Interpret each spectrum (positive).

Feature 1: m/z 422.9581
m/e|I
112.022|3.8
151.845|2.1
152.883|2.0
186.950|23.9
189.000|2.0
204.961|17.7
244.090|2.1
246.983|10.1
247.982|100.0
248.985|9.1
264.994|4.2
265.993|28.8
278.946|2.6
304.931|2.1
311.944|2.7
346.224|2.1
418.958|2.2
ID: Likely inorganic or metal-containing ion. Estimated probability 0.80. It comes off at 1.5 min.

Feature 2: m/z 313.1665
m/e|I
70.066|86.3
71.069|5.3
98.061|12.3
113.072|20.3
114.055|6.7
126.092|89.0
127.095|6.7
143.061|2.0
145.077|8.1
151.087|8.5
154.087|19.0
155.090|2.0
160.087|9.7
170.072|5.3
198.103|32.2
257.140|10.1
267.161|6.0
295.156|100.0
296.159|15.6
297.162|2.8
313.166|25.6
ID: Likely formula C17H20N4O2 ([M+H]+, ion C17H21N4O2+). Estimated probability 0.83. It comes off at 7.4 min.
Annotated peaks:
313.166: C17H21N4O2+ precursor
295.156: C17H19N4O+ (H2O lost)
267.161: C16H19N4+ (CH2O2 lost)
198.103: C12H12N3+
170.072: C10H8N3+
160.087: C9H10N3+
154.087: C8H12NO2+
151.087: C8H11N2O+
145.077: C9H9N2+
126.092: C7H12NO+
114.055: C5H8NO2+
113.072: C5H9N2O+
98.061: C5H8NO+
70.066: C4H8N+

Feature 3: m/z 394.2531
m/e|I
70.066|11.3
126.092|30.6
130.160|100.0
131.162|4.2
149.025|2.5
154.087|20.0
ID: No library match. Ranked ion formulas (unconfirmed): C21H36N3O2S+ (score 0.34, explains 59%). By mass alone: 154.087 C8H12NO2+, 130.160 C8H20N+, 126.092 C7H12NO+. It comes off at 7.9 min.

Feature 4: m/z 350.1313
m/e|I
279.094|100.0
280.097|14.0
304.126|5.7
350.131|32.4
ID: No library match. Ranked ion formulas (unconfirmed): C20H17FN3O2+ (score 0.79, explains 73%). The first would be C20H16FN3O2 as [M+H]+. Assuming C20H17FN3O2+: fragments: 304.126 C19H15FN3+, 279.094 C17H12FN2O+. It comes off at 7.7 min.

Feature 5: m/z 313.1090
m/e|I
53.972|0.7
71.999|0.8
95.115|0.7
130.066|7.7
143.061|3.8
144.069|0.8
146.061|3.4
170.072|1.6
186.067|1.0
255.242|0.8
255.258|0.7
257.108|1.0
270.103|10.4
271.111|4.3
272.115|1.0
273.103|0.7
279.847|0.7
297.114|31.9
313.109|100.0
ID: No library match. Ranked ion formulas (unconfirmed): C19H13N4O+ (score 0.23, explains 73%); C16H19ClN2NaO+ (score 0.09, explains 69%). Mass differences fit HNCO to 270.103. By mass alone: 143.061 C9H7N2+, 130.066 C9H8N+. Possible markers: 130.066 (indole methylene). It comes off at 9.1 min.

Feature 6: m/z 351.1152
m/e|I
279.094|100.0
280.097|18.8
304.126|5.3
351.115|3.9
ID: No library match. Ranked ion formulas (unconfirmed): C18H20N2NaO2S+ (score 0.10, explains 94%). It comes off at 7.6 min.

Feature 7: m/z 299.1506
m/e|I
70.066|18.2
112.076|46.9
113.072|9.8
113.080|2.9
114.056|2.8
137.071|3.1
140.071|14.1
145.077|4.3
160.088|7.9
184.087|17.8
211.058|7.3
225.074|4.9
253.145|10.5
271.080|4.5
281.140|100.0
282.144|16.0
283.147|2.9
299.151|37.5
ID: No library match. Ranked ion formulas (unconfirmed): C16H19N4O2+ (score 0.65, explains 66%). The first would be C16H18N4O2 as [M+H]+. Assuming C16H19N4O2+: assigned ions: 281.140 C16H17N4O+, 253.145 C15H17N4+, 184.087 C11H10N3+, 160.088 C9H10N3+, 145.077 C9H9N2+, 140.071 C7H10NO2+, 113.072 C5H9N2O+, 112.076 C6H10NO+, 70.066 C4H8N+. Mass differences fit H2O to 281.140, CH2O2 to 253.145. It comes off at 7.1 min.

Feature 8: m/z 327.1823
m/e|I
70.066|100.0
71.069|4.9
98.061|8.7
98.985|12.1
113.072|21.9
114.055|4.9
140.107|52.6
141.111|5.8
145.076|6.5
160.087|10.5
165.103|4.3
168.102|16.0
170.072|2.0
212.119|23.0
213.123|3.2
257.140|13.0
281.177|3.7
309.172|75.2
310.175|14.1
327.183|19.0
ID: Best ion formula, uncertain: C18H23N4O2+. Estimated probability 0.57. It comes off at 7.8 min.
Annotated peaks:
327.183: C18H23N4O2+ precursor
309.172: C18H21N4O+ (H2O lost)
257.140: C14H17N4O+ (C4H6O lost)
212.119: C13H14N3+
168.102: C9H14NO2+
165.103: C9H13N2O+
160.087: C9H10N3+
145.076: C9H9N2+
140.107: C8H14NO+
114.055: C5H8NO2+
113.072: C5H9N2O+
98.061: C5H8NO+
70.066: C4H8N+

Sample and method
Source: Homo sapiens
Mass spectrometer: Q Exactive
Treatment: Butyrate
Time: 24 h
Material: cultured cells
Data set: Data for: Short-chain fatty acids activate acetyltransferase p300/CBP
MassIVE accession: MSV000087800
